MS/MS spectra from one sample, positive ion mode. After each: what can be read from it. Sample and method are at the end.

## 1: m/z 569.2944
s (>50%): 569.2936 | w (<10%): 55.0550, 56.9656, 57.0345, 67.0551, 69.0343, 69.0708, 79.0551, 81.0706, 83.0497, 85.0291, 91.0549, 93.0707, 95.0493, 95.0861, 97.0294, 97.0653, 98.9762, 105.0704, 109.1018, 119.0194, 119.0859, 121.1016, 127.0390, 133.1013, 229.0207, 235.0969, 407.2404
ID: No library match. No formula scored well. Small ions: 133.1013 C10H13+, 127.0390 C6H7O3+, 121.1016 C9H13+, 119.0859 C9H11+, 109.1018 C8H13+, 105.0704 C8H9+, 97.0653 C6H9O+, 95.0861 C7H11+, 95.0493 C6H7O+, 83.0497 C5H7O+. Collision energy 27.5.

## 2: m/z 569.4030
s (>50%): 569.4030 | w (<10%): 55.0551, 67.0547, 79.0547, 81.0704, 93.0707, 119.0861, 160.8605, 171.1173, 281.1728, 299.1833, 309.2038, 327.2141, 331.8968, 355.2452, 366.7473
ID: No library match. Tentative formulas, best first: C30H58NaO8+, score 0.54. If right, neutral C30H58O8, [M+Na]+. If C30H58NaO8+: peaks explained: 355.2452 C18H36NaO5+, 327.2141 C16H32NaO5+, 309.2038 C16H30NaO4+, 299.1833 C14H28NaO5+, 281.1728 C14H26NaO4+, 171.1173 C13H15+, 119.0861 C9H11+, 93.0707 C7H9+, 81.0704 C6H9+, 79.0547 C6H7+, 67.0547 C5H7+, 55.0551 C4H7+. Collision energy 27.5.

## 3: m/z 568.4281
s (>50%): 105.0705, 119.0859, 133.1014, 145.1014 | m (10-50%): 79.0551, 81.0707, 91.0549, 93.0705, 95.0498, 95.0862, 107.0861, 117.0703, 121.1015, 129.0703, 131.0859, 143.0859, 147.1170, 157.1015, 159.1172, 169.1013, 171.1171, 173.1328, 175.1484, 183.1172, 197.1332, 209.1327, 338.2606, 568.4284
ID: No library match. No formula scored well. Small ions: 173.1328 C13H17+, 171.1171 C13H15+, 169.1013 C13H13+, 159.1172 C12H15+, 157.1015 C12H13+, 147.1170 C11H15+, 145.1014 C11H13+, 143.0859 C11H11+, 133.1014 C10H13+, 131.0859 C10H11+, 129.0703 C10H9+, 121.1015 C9H13+, 119.0859 C9H11+, 117.0703 C9H9+, 107.0861 C8H11+, 105.0705 C8H9+, 95.0498 C6H7O+. Collision energy 27.5.

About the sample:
Species named by the depositors: Rhynchosia volubilis
Acquired on: Q Exactive
Study: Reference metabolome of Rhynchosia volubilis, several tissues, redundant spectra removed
